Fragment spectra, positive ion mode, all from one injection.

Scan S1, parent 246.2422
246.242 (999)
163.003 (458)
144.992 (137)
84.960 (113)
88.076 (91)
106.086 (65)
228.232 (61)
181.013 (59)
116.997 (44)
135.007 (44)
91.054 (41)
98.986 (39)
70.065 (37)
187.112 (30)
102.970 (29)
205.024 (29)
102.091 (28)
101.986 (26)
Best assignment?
C14H32NO2+; most likely C14H28O2 as [M+NH4]+. No structure assigned. It comes off at 4.3 min.

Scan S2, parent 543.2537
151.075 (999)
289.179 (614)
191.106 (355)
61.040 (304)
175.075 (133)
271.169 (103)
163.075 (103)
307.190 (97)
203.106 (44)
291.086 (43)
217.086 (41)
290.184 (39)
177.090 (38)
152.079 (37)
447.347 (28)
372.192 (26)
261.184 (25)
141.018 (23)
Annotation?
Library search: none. Ranked ion formulas (unconfirmed): C25H39N2O11+ (97% of fragment height). It comes off at 4.3 min.

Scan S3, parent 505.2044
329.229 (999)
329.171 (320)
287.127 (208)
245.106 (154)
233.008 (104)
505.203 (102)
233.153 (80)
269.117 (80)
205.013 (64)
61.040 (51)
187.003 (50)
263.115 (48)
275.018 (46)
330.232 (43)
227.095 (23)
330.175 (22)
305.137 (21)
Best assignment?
Tentative composition C24H34NaO10+. This scan alone may not settle the call. It comes off at 4.3 min.

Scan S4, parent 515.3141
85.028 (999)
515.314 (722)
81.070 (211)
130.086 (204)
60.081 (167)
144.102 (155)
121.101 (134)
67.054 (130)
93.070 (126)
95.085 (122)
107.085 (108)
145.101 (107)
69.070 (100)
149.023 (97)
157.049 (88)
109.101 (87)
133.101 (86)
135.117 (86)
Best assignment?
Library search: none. Ranked ion formulas (unconfirmed): C26H47N2O6S+ (100% of fragment height). Under C26H47N2O6S+: fragments: 157.049 C7H9O4+, 149.023 C8H5O3+, 145.101 C11H13+, 144.102 C7H14NO2+, 135.117 C10H15+, 133.101 C10H13+, 130.086 C6H12NO2+, 121.101 C9H13+, 109.101 C8H13+, 107.085 C8H11+, 95.085 C7H11+, 93.070 C7H9+, 85.028 C4H5O2+, 81.070 C6H9+, 69.070 C5H9+, 67.054 C5H7+, 60.081 C3H10N+. It comes off at 4.3 min.

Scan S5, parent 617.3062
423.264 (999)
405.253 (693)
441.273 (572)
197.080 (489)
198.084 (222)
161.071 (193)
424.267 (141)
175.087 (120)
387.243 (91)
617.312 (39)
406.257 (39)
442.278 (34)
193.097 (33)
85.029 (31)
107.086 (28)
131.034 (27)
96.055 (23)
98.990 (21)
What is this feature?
Tentative composition C32H45N2O10+. It comes off at 4.3 min.
Peak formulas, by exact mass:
- 617.312 C32H45N2O10+ precursor
- 441.273 C26H37N2O4+ (loss of C6H8O6)
- 423.264 C26H35N2O3+ (loss of C6H10O7)
- 405.253 C26H33N2O2+
- 387.243 C26H31N2O+
- 197.080 C10H13O4+
- 175.087 C10H11N2O+
- 161.071 C9H9N2O+

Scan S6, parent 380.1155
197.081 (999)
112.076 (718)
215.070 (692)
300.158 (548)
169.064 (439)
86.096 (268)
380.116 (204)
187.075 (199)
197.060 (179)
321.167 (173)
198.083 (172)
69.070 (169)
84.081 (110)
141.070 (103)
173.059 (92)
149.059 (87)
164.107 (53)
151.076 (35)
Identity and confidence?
Tentative composition C18H22NO6S+. It comes off at 4.3 min.
Ranked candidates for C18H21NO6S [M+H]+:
- O=C(C=CC=CC=Cc1ccc(OS(=O)(=O)O)c(O)c1)N1CCCCC1 (in silico), p=0.05
- O=C(C=CC=CC=Cc1ccc(O)c(OS(=O)(=O)O)c1)N1CCCCC1 (in silico), p=0.05
- something else, p=0.90
Peak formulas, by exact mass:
- 380.116 C18H22NO6S+ precursor
- 300.158 C18H22NO3+ (loss of SO3)
- 215.070 C13H11O3+ (loss of C5H11NO3S)
- 197.081 C10H13O4+ (loss of C8H9NO2S)
- 197.060 C13H9O2+ (loss of C5H13NO4S)
- 187.075 C12H11O2+ (loss of C6H11NO4S)
- 173.059 C11H9O2+
- 169.064 C12H9O+
- 164.107 C10H14NO+
- 149.059 C9H9O2+
- 141.070 C11H9+
- 112.076 C6H10NO+
- 86.096 C5H12N+
- 84.081 C5H10N+
- 69.070 C5H9+

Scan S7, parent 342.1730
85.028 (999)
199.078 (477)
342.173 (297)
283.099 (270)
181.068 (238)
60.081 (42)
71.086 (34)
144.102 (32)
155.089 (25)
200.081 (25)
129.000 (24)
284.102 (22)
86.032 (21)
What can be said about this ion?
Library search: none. Ranked ion formulas (unconfirmed): C17H28NO4S+ (86% of fragment height). The first would be C17H27NO4S as [M+H]+. Under C17H28NO4S+: fragment formulas: 283.099 C14H19O4S+, 199.078 C10H15O2S+, 181.068 C10H13OS+, 85.028 C4H5O2+, 60.081 C3H10N+. Mass differences fit C3H9N to 283.099. It comes off at 4.3 min.

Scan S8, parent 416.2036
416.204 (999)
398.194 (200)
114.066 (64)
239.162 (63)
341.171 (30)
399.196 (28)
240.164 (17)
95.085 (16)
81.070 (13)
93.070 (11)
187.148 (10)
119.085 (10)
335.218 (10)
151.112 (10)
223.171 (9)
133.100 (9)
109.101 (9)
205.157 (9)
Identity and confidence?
C21H31NNaO6+; most likely C21H31NO6 as [M+Na]+. No structure assigned. This ion alone may not settle the call. It comes off at 4.3 min.
Peak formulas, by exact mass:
- 416.204 C21H31NNaO6+ precursor
- 398.194 C21H29NNaO5+ (loss of H2O)
- 341.171 C19H26NaO4+ (loss of C2H5NO2)
- 239.162 C12H24NaO3+ (loss of C9H7NO3)
- 205.157 C12H22NaO+
- 187.148 C14H19+
- 151.112 C10H15O+
- 133.100 C10H13+
- 119.085 C9H11+
- 109.101 C8H13+
- 95.085 C7H11+
- 93.070 C7H9+
- 81.070 C6H9+

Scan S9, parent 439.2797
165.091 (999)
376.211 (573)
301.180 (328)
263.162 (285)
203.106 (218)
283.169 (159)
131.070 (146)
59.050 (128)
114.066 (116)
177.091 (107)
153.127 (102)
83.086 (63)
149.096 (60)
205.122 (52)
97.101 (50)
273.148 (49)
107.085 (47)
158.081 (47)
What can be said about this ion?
Tentative composition C23H39N2O6+. This ion alone may not settle the call. It comes off at 4.4 min.
Peak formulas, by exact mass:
- 376.211 C21H30NO5+ (loss of C2H9NO)
- 205.122 C13H17O2+
- 203.106 C13H15O2+
- 177.091 C11H13O2+
- 165.091 C10H13O2+
- 158.081 C7H12NO3+
- 153.127 C10H17O+
- 149.096 C10H13O+
- 131.070 C6H11O3+
- 107.085 C8H11+
- 97.101 C7H13+
- 83.086 C6H11+
- 59.050 C3H7O+

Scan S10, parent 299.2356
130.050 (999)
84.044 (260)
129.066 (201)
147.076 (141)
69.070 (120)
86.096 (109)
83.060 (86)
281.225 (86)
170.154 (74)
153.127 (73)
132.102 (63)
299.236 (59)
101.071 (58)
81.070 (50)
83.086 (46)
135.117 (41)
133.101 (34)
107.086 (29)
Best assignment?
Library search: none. No formula scored well. Low-mass fragments fit 153.127 C10H17O+, 86.096 C5H12N+, 84.044 C4H6NO+, 83.060 C4H7N2+, 81.070 C6H9+, 69.070 C5H9+. Often a marker: 84.044 (glutamate or glutamine fragment); isomers are possible. It comes off at 4.4 min.

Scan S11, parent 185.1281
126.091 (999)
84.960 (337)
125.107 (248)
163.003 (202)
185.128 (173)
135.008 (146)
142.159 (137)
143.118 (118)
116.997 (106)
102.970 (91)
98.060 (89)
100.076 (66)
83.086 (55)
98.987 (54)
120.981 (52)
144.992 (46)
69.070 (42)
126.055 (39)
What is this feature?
C9H17N2O2+; most likely C9H16N2O2 as [M+H]+. No structure assigned. It comes off at 4.4 min.
Ranked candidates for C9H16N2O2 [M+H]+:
- N-[3-(2-oxopyrrolidin-1-yl)propyl]acetamide, CC(=O)NCCCN1CCCC1=O, p=0.46
- something else, p=0.54
Peak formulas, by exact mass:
- 185.128 C9H17N2O2+ precursor
- 143.118 C7H15N2O+ (loss of C2H2O)
- 126.091 C7H12NO+ (loss of C2H5NO)
- 125.107 C7H13N2+ (loss of C2H4O2)
- 100.076 C5H10NO+ (loss of C4H7NO)
- 98.060 C5H8NO+ (loss of C4H9NO)
- 83.086 C6H11+ (loss of C3H6N2O2)
- 69.070 C5H9+ (loss of C4H8N2O2)

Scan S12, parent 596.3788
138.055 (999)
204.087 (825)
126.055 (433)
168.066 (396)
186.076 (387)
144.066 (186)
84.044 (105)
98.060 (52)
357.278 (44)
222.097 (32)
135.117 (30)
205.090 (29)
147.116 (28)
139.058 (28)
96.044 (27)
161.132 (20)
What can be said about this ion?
Tentatively CC(=O)NC1C(OC2CC3C4CCC(C(C)CCC(=O)O)C4(C)CCC3C3(C)CCC(O)CC23)OC(CO)C(O)C1O or a related isomer (C32H53NO9, [M+H]+). It comes off at 4.4 min.
Ranked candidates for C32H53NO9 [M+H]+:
- CC(=O)NC1C(OC2CC3C4CCC(C(C)CCC(=O)O)C4(C)CCC3C3(C)CCC(O)CC23)OC(CO)C(O)C1O, p=0.11
- CC(=O)NC1C(OC2CCC3(C)C(C2)CC(O)C2C3CCC3(C)C(C(C)CCC(=O)O)CCC23)OC(CO)C(O)C1O, p=0.08
- CC(=O)NC1C(OC2CC3CC(O)CCC3(C)C3CCC4(C)C(C(C)CCC(=O)O)CCC4C23)OC(CO)C(O)C1O, p=0.05
- CC(=O)NC1C(OC2CCC3(C)C(CCC4C3CC(O)C3(C)C(C(C)CCC(=O)O)CCC43)C2)OC(CO)C(O)C1O, p=0.05
- CC(=O)NC1C(OC2CCC3(C)C(C2)C(O)CC2C4CCC(C(C)CCC(=O)O)C4(C)CCC23)OC(CO)C(O)C1O, p=0.04
- something else, p=0.67
Peak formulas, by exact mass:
- 357.278 C24H37O2+
- 204.087 C8H14NO5+
- 186.076 C8H12NO4+
- 168.066 C8H10NO3+
- 144.066 C6H10NO3+
- 138.055 C7H8NO2+
- 126.055 C6H8NO2+
- 98.060 C5H8NO+
- 84.044 C4H6NO+

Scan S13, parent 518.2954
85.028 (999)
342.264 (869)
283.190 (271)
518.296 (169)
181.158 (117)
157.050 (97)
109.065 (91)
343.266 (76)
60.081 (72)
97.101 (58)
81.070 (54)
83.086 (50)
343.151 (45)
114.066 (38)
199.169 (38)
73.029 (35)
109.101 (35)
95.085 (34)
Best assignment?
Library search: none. No formula scored well. Mass differences fit C6H8O6 to 342.264. Low-mass fragments fit 109.065 C7H9O+, 97.101 C7H13+, 85.028 C4H5O2+, 81.070 C6H9+, 60.081 C3H10N+. Often a marker: 85.028 (the acylcarnitine marker); isomers are possible. It comes off at 4.4 min.

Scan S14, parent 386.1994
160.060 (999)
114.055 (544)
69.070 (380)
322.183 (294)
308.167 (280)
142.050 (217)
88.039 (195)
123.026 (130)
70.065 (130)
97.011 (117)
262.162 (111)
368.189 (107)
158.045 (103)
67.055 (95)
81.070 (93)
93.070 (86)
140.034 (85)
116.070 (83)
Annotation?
Tentative composition C19H32NO5S+. It comes off at 4.4 min.
Peak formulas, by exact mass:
- 368.189 C19H30NO4S+ (loss of H2O)
- 322.183 C18H28NO2S+ (loss of CH2O2 + H2O)
- 308.167 C17H26NO2S+ (loss of C2H6O3)
- 262.162 C16H24NS+ (loss of C3H8O5)
- 160.060 C6H10NO4+
- 158.045 C6H8NO4+
- 142.050 C6H8NO3+
- 140.034 C6H6NO3+
- 123.026 C7H7S+
- 116.070 C5H10NO2+
- 114.055 C5H8NO2+
- 97.011 C5H5S+
- 93.070 C7H9+
- 88.039 C3H6NO2+
- 81.070 C6H9+
- 70.065 C4H8N+
- 69.070 C5H9+
- 67.055 C5H7+

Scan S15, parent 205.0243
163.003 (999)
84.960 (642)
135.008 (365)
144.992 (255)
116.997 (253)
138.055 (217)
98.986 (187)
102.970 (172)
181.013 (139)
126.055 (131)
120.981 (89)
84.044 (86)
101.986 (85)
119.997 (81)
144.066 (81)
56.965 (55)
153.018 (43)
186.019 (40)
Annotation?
Probably not a sample metabolite as such: calcium adduct ion, CaC3H9N4O4+. It comes off at 4.4 min.

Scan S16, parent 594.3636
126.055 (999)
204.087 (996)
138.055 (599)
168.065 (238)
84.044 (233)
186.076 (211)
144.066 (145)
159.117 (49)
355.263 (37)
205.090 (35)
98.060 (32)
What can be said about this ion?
Tentatively CC(=O)NC1C(OC2C=C3CC(O)CCC3(C)C3CCC4(C)C(C(C)CCC(=O)O)CCC4C23)OC(CO)C(O)C1O or a related isomer (C32H51NO9, [M+H]+). It comes off at 4.4 min.
Ranked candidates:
- CC(=O)NC1C(OC2C=C3CC(O)CCC3(C)C3CCC4(C)C(C(C)CCC(=O)O)CCC4C23)OC(CO)C(O)C1O as [M+H]+, p=0.34
- CC(=O)NC1C(OC2CCC3(C)C(C2)C(O)C(O)C2C4CCC(C(C)CCC(=O)O)C4(C)CCC23)OC(CO)C(O)C1O as [M+H-H2O]+, p=0.08
- something else, p=0.58
Peak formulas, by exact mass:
- 204.087 C8H14NO5+
- 186.076 C8H12NO4+
- 168.065 C8H10NO3+
- 159.117 C12H15+
- 144.066 C6H10NO3+
- 138.055 C7H8NO2+
- 126.055 C6H8NO2+
- 84.044 C4H6NO+

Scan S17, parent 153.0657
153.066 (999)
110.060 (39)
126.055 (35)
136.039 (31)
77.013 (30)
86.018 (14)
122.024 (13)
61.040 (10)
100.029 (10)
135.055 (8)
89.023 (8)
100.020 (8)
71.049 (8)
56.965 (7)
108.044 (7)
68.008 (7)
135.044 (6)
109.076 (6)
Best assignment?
Likely N1-Methyl-2-pyridone-5-carboxamide, Cn1cc(C(N)=O)ccc1=O (C7H8N2O2, [M+H]+). It comes off at 4.5 min.
Ranked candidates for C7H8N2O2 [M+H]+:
- N1-Methyl-2-pyridone-5-carboxamide, Cn1cc(C(N)=O)ccc1=O, p=0.85
- something else, p=0.15
Peak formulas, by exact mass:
- 153.066 C7H9N2O2+ precursor
- 136.039 C7H6NO2+ (loss of NH3)
- 135.055 C7H7N2O+ (loss of H2O)
- 126.055 C6H8NO2+ (loss of HCN)
- 122.024 C6H4NO2+ (loss of CH5N)
- 110.060 C6H8NO+ (loss of HNCO)
- 109.076 C6H9N2+ (loss of CO2)
- 108.044 C6H6NO+ (loss of CH3NO)
- 77.013 C4HN2+ (loss of C3H8O2)
- 71.049 C4H7O+ (loss of C3H2N2O)

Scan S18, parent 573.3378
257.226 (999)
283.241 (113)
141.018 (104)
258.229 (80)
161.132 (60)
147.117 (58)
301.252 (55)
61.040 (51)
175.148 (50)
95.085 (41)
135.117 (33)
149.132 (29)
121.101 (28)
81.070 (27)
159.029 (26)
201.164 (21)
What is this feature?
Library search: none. Ranked ion formulas (unconfirmed): C28H49N2O10+ (100% of fragment height). Low-mass fragments fit 161.132 C12H17+, 147.117 C11H15+. It comes off at 4.5 min.

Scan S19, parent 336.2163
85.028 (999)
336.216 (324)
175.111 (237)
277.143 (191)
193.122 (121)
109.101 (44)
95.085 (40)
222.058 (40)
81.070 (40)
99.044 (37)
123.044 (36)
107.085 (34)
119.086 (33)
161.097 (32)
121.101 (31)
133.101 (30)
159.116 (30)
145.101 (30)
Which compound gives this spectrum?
Tentative composition C19H30NO4+. It comes off at 4.5 min.
Peak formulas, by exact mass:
- 336.216 C19H30NO4+ precursor
- 277.143 C16H21O4+ (loss of C3H9N)
- 193.122 C12H17O2+ (loss of C7H13NO2)
- 175.111 C12H15O+ (loss of C7H15NO3)
- 109.101 C8H13+
- 95.085 C7H11+
- 85.028 C4H5O2+

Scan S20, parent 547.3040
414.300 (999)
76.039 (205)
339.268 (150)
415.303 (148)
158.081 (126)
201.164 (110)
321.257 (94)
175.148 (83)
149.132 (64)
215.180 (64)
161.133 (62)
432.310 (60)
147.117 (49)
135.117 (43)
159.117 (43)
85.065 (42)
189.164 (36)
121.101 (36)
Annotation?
Ion formula C26H47N2O8S+; adduct and structure open. It comes off at 4.5 min.

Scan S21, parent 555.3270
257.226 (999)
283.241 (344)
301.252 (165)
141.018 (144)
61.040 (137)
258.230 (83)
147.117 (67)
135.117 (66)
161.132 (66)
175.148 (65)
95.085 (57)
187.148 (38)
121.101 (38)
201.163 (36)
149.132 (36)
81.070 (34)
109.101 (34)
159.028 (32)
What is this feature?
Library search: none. Ranked ion formulas (unconfirmed): C28H47N2O9+ (100% of fragment height). Low-mass fragments fit 161.132 C12H17+, 147.117 C11H15+, 135.117 C10H15+, 95.085 C7H11+. It comes off at 4.5 min.

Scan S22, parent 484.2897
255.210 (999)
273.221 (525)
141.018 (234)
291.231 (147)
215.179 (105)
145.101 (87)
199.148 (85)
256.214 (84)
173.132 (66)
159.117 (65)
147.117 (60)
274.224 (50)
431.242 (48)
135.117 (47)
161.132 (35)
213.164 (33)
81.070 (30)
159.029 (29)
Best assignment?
[M+NH4]+ of C25H38O8; probably Androsterone glucuronide, CC12CCC3C(CCC4CC(OC5OC(C(=O)O)C(O)C(O)C5O)CCC43C)C1CCC2=O or a near isomer. Class: Steroids and steroid derivatives. It comes off at 4.5 min.
Ranked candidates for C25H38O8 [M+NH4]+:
- Androsterone glucuronide, CC12CCC3C(CCC4CC(OC5OC(C(=O)O)C(O)C(O)C5O)CCC43C)C1CCC2=O, p=0.75
- 5alpha-dihydrotestosterone 17-O-(beta-glucuronate), CC12CCC(=O)CC1CCC1C2CCC2(C)C(OC3OC(C(=O)O)C(O)C(O)C3O)CCC12, p=0.05
- something else, p=0.20
Peak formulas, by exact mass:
- 431.242 C25H35O6+ (loss of 2 H2O + NH3)
- 291.231 C19H31O2+ (loss of C6H11NO6)
- 273.221 C19H29O+
- 255.210 C19H27+
- 215.179 C16H23+
- 199.148 C15H19+
- 173.132 C13H17+
- 159.117 C12H15+
- 147.117 C11H15+
- 145.101 C11H13+
- 141.018 C6H5O4+
- 135.117 C10H15+

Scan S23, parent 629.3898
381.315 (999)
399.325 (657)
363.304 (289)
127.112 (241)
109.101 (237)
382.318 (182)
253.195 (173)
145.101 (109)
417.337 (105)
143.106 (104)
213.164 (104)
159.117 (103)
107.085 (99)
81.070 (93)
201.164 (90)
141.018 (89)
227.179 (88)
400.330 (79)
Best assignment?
C33H57O11+; most likely C33H56O11 as [M+H]+. No structure assigned. It comes off at 4.5 min.
Peak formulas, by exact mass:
- 417.337 C27H45O3+
- 399.325 C27H43O2+
- 253.195 C19H25+
- 227.179 C17H23+
- 213.164 C16H21+
- 201.164 C15H21+
- 159.117 C12H15+
- 145.101 C11H13+
- 143.106 C8H15O2+
- 141.018 C6H5O4+
- 127.112 C8H15O+
- 109.101 C8H13+
- 107.085 C8H11+
- 81.070 C6H9+

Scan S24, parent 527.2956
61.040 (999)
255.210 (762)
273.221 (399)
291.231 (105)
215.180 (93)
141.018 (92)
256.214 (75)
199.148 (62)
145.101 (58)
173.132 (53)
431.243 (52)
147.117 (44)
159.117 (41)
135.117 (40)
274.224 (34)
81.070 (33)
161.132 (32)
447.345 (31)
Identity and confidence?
Tentative composition C26H43N2O9+. This ion alone may not settle the call. It comes off at 4.6 min.
Peak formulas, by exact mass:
- 431.243 C25H35O6+ (loss of CH8N2O3)
- 291.231 C19H31O2+
- 273.221 C19H29O+
- 255.210 C19H27+
- 215.180 C16H23+
- 199.148 C15H19+
- 173.132 C13H17+
- 159.117 C12H15+
- 147.117 C11H15+
- 145.101 C11H13+
- 141.018 C6H5O4+
- 135.117 C10H15+

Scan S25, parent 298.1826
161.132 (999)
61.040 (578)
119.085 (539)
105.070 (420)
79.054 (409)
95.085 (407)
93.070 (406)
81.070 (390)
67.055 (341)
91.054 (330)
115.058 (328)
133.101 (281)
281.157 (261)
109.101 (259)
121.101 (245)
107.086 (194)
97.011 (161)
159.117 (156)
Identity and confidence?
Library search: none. No formula scored well. Mass differences fit NH3 to 281.157. Low-mass fragments fit 161.132 C12H17+, 133.101 C10H13+, 121.101 C9H13+, 119.085 C9H11+, 109.101 C8H13+, 107.086 C8H11+, 105.070 C8H9+, 95.085 C7H11+, 93.070 C7H9+, 91.054 C7H7+, 81.070 C6H9+, 79.054 C6H7+, 67.055 C5H7+. Often a marker: 91.054 (benzyl or tropylium); isomers are possible. It comes off at 4.6 min.

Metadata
Organism: Homo sapiens
MS platform: Q Exactive
Preparation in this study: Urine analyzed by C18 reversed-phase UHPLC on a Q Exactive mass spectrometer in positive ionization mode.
Method: C18 RP-UHPLC positive mode, Q Exactive
Material: urine
Clinical group: type 1 diabetes
Data set: SEED Grants - - Urine
